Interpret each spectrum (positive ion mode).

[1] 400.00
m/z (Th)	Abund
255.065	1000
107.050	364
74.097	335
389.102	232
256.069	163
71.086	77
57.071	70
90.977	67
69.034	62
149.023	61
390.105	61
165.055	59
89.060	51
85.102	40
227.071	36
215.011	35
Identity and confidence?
Low-mass fragments fit 107.050 C7H7O+, 89.060 C4H9O2+, 74.097 C4H12N+, 71.086 C5H11+. Retention time: 8.1 min.

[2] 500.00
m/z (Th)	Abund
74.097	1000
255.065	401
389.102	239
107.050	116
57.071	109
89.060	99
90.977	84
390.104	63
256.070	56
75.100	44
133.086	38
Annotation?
Low-mass fragments fit 107.050 C7H7O+, 89.060 C4H9O2+, 74.097 C4H12N+. Retention time: 8.1 min.

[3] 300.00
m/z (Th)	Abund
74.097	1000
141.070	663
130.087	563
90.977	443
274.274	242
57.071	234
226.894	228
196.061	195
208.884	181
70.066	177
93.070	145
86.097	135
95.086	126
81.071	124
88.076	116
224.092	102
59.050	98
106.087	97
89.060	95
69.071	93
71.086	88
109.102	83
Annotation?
Low-mass fragments fit 95.086 C7H11+, 93.070 C7H9+, 89.060 C4H9O2+, 88.076 C4H10NO+, 86.097 C5H12N+, 81.071 C6H9+, 74.097 C4H12N+, 71.086 C5H11+, 70.066 C4H8N+, 69.071 C5H9+. Retention time: 8.1 min.

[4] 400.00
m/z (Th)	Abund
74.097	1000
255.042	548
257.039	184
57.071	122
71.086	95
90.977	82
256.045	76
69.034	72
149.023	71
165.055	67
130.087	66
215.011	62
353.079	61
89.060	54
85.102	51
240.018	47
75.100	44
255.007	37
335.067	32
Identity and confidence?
Low-mass fragments fit 130.087 C6H12NO2+, 89.060 C4H9O2+, 85.102 C6H13+, 74.097 C4H12N+, 71.086 C5H11+, 69.034 C4H5O+. Retention time: 8.1 min.

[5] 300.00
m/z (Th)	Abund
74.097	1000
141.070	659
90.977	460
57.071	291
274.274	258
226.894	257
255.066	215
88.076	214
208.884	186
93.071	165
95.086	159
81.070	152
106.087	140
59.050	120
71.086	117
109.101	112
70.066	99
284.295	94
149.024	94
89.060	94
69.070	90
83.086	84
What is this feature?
Low-mass fragments fit 95.086 C7H11+, 93.071 C7H9+, 89.060 C4H9O2+, 88.076 C4H10NO+, 83.086 C6H11+, 81.070 C6H9+, 74.097 C4H12N+, 71.086 C5H11+, 70.066 C4H8N+, 69.070 C5H9+, 59.050 C3H7O+. Retention time: 8.2 min.

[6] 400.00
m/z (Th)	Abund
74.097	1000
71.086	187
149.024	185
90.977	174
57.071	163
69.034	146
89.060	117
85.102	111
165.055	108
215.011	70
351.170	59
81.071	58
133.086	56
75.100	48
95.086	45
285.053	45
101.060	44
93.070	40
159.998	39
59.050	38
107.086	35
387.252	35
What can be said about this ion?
Low-mass fragments fit 133.086 C6H13O3+, 89.060 C4H9O2+, 85.102 C6H13+, 74.097 C4H12N+, 71.086 C5H11+, 69.034 C4H5O+. Retention time: 8.2 min.

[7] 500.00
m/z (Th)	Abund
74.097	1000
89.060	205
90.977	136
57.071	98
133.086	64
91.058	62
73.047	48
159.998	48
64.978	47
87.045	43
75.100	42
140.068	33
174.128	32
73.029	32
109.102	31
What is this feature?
Low-mass fragments fit 133.086 C6H13O3+, 89.060 C4H9O2+, 74.097 C4H12N+. Retention time: 8.1 min.

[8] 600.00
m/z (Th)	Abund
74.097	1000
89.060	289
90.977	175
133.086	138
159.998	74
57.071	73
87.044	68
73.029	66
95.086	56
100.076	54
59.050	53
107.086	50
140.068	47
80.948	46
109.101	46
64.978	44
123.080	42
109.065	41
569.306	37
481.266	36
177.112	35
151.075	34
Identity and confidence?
Low-mass fragments fit 133.086 C6H13O3+, 107.086 C8H11+, 100.076 C5H10NO+, 95.086 C7H11+, 89.060 C4H9O2+, 87.044 C4H7O2+, 74.097 C4H12N+, 73.029 C3H5O2+, 59.050 C3H7O+. Retention time: 8.1 min.

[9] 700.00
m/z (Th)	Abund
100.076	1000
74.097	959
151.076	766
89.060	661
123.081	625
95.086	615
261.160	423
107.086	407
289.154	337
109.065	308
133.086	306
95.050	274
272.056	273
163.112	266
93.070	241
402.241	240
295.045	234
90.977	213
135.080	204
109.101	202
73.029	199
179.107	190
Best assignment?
Low-mass fragments fit 163.112 C11H15O+, 135.080 C9H11O+, 133.086 C6H13O3+, 123.081 C8H11O+, 109.101 C8H13+, 109.065 C7H9O+, 107.086 C8H11+, 100.076 C5H10NO+, 95.086 C7H11+, 95.050 C6H7O+, 93.070 C7H9+, 89.060 C4H9O2+, 74.097 C4H12N+. Retention time: 8.2 min.

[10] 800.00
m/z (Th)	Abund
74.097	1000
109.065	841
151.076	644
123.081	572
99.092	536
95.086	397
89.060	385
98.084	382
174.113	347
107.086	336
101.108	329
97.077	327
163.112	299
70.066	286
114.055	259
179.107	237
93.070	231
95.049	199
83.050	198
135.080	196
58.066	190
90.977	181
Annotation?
Low-mass fragments fit 174.113 C8H16NO3+, 163.112 C11H15O+, 135.080 C9H11O+, 123.081 C8H11O+, 114.055 C5H8NO2+, 109.065 C7H9O+, 107.086 C8H11+, 101.108 C5H13N2+, 99.092 C5H11N2+, 97.077 C5H9N2+, 95.086 C7H11+, 95.049 C6H7O+, 93.070 C7H9+, 89.060 C4H9O2+, 83.050 C5H7O+, 74.097 C4H12N+, 58.066 C3H8N+. Retention time: 8.2 min.

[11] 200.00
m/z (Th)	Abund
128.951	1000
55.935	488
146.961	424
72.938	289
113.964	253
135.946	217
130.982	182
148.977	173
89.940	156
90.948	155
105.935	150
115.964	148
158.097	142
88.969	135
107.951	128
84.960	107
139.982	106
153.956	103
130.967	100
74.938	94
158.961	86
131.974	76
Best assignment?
Reads as inorganic or metal-containing ion. (p = 0.80). Retention time: 8.1 min.

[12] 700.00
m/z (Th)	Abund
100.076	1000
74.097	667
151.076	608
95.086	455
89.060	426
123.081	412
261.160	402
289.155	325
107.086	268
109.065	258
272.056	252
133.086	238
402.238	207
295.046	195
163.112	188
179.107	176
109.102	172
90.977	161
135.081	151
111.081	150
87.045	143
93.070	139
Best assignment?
Low-mass fragments fit 163.112 C11H15O+, 135.081 C9H11O+, 133.086 C6H13O3+, 123.081 C8H11O+, 111.081 C7H11O+, 109.102 C8H13+, 109.065 C7H9O+, 107.086 C8H11+, 100.076 C5H10NO+, 95.086 C7H11+, 93.070 C7H9+, 89.060 C4H9O2+, 74.097 C4H12N+. Retention time: 8.1 min.

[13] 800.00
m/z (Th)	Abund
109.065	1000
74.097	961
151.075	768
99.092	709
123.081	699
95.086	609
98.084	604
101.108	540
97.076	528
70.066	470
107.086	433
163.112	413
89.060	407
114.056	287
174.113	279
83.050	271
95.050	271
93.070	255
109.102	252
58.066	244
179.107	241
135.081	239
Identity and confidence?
Low-mass fragments fit 174.113 C8H16NO3+, 163.112 C11H15O+, 135.081 C9H11O+, 123.081 C8H11O+, 109.102 C8H13+, 109.065 C7H9O+, 107.086 C8H11+, 101.108 C5H13N2+, 99.092 C5H11N2+, 97.076 C5H9N2+, 95.086 C7H11+, 93.070 C7H9+, 89.060 C4H9O2+, 83.050 C5H7O+, 74.097 C4H12N+. Retention time: 8.1 min.

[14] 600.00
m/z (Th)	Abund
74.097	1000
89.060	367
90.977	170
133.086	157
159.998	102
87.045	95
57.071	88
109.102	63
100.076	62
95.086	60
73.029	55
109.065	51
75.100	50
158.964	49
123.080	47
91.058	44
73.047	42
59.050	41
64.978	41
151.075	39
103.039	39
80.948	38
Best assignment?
Low-mass fragments fit 133.086 C6H13O3+, 109.102 C8H13+, 109.065 C7H9O+, 95.086 C7H11+, 89.060 C4H9O2+, 87.045 C4H7O2+, 74.097 C4H12N+, 73.029 C3H5O2+. Retention time: 8.1 min.

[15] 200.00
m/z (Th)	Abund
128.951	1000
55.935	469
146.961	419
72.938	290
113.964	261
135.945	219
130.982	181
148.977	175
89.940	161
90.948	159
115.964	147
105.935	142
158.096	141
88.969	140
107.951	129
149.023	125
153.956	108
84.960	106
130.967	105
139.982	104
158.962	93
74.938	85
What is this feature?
Reads as inorganic or metal-containing ion. (p = 0.80). Retention time: 8.2 min.

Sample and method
MS platform: Q Exactive HF
Preparation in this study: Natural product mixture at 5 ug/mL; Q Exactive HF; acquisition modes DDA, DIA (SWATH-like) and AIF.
Material: mixture of natural product standards
Dose: 5 ug/mL
Run type: standard
Method: data-independent acquisition (DIA/SWATH), Q Exactive HF
Title: DDA, DIA and AIF comparison of a mixture of Natural Products.
